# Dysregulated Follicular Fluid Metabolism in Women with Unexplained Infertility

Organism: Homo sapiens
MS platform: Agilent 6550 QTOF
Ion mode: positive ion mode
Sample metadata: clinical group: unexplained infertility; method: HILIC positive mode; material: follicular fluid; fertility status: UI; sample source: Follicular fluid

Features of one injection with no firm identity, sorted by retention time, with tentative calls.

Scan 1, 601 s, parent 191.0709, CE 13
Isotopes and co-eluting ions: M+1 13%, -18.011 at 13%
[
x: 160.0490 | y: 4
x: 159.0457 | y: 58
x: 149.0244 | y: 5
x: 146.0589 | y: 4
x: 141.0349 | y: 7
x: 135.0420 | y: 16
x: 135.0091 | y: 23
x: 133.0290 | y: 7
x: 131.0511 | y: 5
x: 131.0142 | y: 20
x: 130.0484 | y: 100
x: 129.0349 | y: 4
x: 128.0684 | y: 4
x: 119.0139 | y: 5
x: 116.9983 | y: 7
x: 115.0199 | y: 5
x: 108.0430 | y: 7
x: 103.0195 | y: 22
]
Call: Reads as iron adduct ion (FeC7H19O2+). Confidence 0.67.

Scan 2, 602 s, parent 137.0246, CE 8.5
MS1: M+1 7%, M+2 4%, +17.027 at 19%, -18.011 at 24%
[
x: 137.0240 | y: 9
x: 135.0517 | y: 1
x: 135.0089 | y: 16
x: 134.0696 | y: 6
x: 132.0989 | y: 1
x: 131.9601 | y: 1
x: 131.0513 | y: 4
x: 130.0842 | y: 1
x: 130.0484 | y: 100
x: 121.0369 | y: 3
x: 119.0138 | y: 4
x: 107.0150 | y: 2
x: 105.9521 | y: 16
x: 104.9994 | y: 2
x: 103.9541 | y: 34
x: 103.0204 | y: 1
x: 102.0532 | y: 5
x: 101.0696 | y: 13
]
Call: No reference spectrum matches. Formula: undetermined.

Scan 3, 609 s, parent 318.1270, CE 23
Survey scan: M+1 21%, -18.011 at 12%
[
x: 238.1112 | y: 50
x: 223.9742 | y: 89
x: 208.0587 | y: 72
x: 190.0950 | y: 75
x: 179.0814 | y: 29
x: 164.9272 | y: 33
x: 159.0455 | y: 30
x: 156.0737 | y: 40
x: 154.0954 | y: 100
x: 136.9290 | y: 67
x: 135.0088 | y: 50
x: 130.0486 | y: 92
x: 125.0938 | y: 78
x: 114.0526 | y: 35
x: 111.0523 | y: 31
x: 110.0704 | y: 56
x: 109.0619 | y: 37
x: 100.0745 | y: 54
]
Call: Best ion formula, uncertain: C12H20N3O7+. The call may need more than this one scan. Confidence 0.81.
Possible structures for C12H19N3O7 [M+H]+ (probability): N-(1-Deoxy-1-fructosyl)histidine, O=C(O)C(Cc1c[nH]cn1)NCC1(O)OC(CO)C(O)C1O 16%; <small>D</small>-Fructose-<small>L</small>-histidine, O=C(O)C(Cc1cnc[nH]1)NCC(=O)C(O)C(O)C(O)CO 14%; O=C(O)C(Cc1cnc[nH]1)NCC1(O)OCC(O)C(O)C1O 3%; other 67%

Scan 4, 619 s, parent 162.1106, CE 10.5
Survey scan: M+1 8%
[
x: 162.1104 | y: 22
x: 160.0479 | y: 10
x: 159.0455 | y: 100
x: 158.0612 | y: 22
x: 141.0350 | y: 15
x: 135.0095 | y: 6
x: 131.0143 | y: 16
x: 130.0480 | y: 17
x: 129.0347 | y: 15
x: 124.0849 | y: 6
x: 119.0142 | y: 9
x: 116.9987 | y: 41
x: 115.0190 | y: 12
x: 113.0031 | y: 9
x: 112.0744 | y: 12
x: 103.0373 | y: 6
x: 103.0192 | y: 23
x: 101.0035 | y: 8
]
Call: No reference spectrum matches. Formula: undetermined. By mass alone: 103.0373 C4H7O3+.

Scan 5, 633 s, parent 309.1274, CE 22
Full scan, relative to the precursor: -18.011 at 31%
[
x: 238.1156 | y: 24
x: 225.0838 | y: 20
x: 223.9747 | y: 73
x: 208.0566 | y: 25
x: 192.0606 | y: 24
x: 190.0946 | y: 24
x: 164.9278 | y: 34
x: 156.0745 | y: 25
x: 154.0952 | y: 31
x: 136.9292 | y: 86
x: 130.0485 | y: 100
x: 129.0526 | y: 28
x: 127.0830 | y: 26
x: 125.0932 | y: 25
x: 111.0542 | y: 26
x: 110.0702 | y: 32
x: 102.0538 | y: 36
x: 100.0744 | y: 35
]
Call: Best ion formula, uncertain: C11H21N2O8+. The call may need more than this one scan.

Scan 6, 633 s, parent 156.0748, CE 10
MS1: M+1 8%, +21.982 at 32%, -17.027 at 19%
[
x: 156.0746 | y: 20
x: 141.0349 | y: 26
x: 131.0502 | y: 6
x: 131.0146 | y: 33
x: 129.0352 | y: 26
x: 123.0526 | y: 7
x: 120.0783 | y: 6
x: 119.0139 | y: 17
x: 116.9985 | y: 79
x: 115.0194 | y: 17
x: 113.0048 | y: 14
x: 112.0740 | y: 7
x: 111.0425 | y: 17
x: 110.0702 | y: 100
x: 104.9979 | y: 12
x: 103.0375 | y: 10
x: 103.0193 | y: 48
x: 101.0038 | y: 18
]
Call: Likely histidine, NC(Cc1c[nH]cn1)C(=O)O (C6H9N3O2, [M+H]+). Some main peaks are unassigned, so the spectrum may be mixed.

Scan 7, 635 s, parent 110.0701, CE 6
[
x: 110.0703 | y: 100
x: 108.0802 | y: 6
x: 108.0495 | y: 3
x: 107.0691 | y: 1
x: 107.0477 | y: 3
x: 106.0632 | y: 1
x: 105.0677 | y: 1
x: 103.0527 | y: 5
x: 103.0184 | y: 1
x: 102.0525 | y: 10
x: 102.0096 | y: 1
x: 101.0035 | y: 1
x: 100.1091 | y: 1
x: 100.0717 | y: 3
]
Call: Best ion formula, uncertain: C5H8N3+. This scan alone may not settle the call.

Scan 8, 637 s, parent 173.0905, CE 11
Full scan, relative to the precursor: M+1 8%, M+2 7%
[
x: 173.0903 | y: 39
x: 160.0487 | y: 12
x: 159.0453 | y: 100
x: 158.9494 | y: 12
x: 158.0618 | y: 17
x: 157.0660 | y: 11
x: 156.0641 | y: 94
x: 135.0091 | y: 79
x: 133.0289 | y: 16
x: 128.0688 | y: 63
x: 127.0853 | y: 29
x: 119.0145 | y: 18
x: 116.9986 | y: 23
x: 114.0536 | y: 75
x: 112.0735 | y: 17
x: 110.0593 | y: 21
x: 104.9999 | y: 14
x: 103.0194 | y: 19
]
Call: Best ion formula, uncertain: C7H13N2O3+. The call may need more than this one scan. Some main peaks are unassigned, so the spectrum may be mixed.

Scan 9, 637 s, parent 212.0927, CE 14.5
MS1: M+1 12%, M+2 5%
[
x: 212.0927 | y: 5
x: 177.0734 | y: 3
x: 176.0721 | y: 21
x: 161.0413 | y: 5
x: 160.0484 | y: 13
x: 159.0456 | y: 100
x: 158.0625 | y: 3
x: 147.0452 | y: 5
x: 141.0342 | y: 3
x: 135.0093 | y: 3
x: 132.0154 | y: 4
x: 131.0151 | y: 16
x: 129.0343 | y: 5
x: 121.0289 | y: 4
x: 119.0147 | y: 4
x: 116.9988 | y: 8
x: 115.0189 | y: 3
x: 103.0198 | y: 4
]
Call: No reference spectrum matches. Ranked ion formulas (unconfirmed): C7H18NO4S+ (score 0.40, explains 60%). Losses from the precursor: 2 H2O to 176.0721.

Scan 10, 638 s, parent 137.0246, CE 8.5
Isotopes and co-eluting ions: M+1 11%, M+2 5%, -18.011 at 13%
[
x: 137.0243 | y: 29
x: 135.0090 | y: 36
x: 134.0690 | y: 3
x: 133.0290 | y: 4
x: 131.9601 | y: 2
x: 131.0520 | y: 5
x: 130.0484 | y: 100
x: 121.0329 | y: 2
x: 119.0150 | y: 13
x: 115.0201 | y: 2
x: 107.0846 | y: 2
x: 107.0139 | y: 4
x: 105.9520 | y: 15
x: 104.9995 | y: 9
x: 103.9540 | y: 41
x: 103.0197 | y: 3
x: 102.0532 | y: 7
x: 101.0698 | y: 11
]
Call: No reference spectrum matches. Formula: undetermined. Losses from the precursor: H2O to 119.0150.

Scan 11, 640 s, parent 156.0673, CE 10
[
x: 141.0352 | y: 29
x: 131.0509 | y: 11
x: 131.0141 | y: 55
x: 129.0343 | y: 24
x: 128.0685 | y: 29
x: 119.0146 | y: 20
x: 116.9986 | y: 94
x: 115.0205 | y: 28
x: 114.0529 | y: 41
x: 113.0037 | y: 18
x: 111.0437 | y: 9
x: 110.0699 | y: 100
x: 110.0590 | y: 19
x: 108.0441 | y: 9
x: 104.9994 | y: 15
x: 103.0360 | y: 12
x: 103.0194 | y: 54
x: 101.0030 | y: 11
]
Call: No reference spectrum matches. Formula: undetermined.

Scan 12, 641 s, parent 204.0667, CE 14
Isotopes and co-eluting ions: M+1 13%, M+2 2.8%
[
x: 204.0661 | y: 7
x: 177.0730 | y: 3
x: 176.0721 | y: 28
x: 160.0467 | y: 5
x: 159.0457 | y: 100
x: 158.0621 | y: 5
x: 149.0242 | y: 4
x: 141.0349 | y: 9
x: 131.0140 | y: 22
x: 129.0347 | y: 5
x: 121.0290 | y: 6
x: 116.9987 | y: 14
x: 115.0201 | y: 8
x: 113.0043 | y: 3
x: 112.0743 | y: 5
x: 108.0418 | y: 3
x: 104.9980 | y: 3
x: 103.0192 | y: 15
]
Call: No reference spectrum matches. Ranked ion formulas (unconfirmed): C8H14NO3S+ (score 0.65, explains 56%). Under C8H14NO3S+: fragment formulas: 176.0721 C7H14NO2S+, 159.0457 C7H11O2S+, 141.0349 C7H9OS+, 116.9987 C4H5O2S+. Losses from the precursor: CO to 176.0721, CH3NO to 159.0457.

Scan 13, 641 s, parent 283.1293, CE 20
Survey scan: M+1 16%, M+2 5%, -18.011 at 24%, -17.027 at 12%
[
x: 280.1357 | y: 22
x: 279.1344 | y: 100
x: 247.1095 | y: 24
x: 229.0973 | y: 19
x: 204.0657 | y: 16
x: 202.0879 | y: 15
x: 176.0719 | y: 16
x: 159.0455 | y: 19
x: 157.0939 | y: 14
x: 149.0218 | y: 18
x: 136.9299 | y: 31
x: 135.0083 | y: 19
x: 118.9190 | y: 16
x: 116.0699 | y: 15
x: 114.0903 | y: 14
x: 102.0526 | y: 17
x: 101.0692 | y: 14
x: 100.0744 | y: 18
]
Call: Best ion formula, uncertain: C10H23N2O5S+. This scan alone may not settle the call.

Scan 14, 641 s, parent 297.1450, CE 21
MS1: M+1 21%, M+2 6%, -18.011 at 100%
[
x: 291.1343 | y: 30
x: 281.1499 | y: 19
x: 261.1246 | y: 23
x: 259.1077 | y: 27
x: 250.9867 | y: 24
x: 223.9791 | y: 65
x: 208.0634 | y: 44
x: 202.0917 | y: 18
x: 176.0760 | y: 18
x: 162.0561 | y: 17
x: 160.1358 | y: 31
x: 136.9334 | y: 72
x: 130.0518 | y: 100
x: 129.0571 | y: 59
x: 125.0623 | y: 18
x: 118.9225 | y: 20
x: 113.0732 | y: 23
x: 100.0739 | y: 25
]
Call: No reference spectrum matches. Formula: undetermined. Losses from the precursor: 2 H2O to 261.1246.

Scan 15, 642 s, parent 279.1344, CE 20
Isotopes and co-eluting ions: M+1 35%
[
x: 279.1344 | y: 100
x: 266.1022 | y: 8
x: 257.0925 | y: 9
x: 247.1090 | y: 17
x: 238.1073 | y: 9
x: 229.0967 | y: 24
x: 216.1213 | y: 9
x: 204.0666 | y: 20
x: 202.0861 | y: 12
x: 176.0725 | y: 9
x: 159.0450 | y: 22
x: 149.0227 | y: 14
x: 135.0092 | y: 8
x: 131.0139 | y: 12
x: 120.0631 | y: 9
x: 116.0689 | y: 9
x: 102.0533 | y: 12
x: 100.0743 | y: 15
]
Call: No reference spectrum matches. Formula: undetermined. Losses from the precursor: CH4O to 247.1090. By mass alone: 116.0689 C5H10NO2+, 102.0533 C4H8NO2+.

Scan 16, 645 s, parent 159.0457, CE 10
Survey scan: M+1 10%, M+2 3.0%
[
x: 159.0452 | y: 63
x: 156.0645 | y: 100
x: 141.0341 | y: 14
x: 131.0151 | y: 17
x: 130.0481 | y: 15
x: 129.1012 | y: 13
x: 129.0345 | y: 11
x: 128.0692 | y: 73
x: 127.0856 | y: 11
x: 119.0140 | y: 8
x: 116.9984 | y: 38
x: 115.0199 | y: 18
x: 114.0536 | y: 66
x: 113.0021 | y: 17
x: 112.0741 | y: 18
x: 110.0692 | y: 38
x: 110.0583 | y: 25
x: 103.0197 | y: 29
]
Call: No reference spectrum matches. Formula: undetermined. Losses from the precursor: H2O to 141.0341, C2H4 to 131.0151, CH2O to 129.0345, C3H6 to 116.9984.

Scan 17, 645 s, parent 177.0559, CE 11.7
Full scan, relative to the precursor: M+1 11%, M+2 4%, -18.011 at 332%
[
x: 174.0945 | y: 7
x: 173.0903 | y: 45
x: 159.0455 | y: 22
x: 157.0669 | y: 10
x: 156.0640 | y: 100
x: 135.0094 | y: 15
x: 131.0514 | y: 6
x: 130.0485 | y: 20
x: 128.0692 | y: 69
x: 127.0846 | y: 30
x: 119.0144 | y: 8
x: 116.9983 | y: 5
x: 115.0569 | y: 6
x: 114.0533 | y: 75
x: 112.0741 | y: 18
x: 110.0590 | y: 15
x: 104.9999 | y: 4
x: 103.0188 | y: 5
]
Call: Reads as iron adduct ion (FeC6H17O2+). This scan alone may not settle the call. Confidence 0.83.

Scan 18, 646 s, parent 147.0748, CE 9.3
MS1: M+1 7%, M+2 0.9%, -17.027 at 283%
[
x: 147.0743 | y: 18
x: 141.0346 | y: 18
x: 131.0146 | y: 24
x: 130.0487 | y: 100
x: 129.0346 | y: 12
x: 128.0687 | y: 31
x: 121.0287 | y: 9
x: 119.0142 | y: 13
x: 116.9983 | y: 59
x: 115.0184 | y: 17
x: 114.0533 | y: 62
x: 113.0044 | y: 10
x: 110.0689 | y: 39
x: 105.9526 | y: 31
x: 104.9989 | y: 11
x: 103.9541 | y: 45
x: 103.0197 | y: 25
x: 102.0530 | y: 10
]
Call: Best ion formula, uncertain: C5H11N2O3+. The call may need more than this one scan. Some main peaks are unassigned, so the spectrum may be mixed.

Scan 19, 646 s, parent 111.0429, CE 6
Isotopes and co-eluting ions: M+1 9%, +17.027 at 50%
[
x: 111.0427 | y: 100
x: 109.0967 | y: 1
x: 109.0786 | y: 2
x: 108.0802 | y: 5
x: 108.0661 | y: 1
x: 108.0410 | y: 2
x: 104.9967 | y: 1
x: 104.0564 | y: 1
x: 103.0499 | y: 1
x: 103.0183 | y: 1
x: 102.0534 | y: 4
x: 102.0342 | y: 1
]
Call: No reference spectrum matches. Formula: undetermined.

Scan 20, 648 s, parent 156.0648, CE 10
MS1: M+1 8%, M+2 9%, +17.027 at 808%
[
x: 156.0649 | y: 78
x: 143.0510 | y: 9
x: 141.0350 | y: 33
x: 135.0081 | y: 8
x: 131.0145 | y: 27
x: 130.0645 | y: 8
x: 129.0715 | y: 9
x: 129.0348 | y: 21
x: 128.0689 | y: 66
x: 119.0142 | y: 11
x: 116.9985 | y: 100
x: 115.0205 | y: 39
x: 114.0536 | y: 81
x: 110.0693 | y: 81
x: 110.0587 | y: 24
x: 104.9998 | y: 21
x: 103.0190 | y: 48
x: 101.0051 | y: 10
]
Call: Best ion formula, uncertain: C7H10NO3+. The call may need more than this one scan. Some main peaks are unassigned, so the spectrum may be mixed.

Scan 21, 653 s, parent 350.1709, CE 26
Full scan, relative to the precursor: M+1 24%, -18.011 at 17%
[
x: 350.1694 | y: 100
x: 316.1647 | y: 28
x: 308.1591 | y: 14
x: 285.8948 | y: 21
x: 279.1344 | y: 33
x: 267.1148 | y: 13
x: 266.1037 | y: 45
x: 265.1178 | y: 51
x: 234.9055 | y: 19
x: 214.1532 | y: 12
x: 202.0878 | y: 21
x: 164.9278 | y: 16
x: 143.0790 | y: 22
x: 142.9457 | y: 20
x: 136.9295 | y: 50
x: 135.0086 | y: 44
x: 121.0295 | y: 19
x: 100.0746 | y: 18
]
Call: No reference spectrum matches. Formula: undetermined. Losses from the precursor: C2H2O to 308.1591.

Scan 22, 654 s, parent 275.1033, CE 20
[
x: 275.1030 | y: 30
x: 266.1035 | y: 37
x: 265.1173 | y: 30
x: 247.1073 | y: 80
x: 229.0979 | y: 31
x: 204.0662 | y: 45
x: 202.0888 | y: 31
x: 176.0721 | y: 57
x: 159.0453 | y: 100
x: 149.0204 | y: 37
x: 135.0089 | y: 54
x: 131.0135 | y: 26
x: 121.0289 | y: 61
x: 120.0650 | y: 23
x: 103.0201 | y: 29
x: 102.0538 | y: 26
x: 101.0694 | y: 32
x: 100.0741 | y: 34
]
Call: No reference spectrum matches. Formula: undetermined. Losses from the precursor: CO to 247.1073, CH2O2 to 229.0979. By mass alone: 120.0650 C4H10NO3+, 102.0538 C4H8NO2+, 101.0694 C4H9N2O+.

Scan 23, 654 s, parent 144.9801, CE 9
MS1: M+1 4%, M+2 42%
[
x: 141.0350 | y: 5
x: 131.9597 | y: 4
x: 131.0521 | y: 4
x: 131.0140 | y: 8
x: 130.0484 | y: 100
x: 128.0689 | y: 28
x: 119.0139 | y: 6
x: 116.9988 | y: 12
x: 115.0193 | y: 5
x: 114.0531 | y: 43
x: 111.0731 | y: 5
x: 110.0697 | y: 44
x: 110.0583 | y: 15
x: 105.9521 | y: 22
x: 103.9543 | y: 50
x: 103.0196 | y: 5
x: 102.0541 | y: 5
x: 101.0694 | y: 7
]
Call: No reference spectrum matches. Formula: undetermined.

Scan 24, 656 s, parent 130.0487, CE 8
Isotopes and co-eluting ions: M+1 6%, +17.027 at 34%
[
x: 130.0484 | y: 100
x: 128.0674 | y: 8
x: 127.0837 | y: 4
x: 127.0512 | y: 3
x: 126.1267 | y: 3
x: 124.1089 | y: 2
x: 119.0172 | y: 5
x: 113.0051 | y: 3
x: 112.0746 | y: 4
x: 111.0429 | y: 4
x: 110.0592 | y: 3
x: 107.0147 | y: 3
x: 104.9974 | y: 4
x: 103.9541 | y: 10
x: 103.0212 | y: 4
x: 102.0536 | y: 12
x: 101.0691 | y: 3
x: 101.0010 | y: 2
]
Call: Best ion formula, uncertain: C5H8NO3+.

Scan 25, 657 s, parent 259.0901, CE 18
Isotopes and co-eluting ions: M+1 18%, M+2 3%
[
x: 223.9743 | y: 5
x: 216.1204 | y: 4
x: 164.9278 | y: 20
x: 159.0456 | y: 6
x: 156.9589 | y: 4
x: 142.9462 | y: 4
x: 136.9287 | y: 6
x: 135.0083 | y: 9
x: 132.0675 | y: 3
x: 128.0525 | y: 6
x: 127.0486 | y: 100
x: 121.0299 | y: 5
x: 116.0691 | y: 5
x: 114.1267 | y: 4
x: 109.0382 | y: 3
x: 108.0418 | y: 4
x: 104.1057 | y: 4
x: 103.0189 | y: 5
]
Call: Likely formula C10H14N2O6 ([M+H]+, ion C10H15N2O6+). This scan alone may not settle the call. Confidence 0.79.
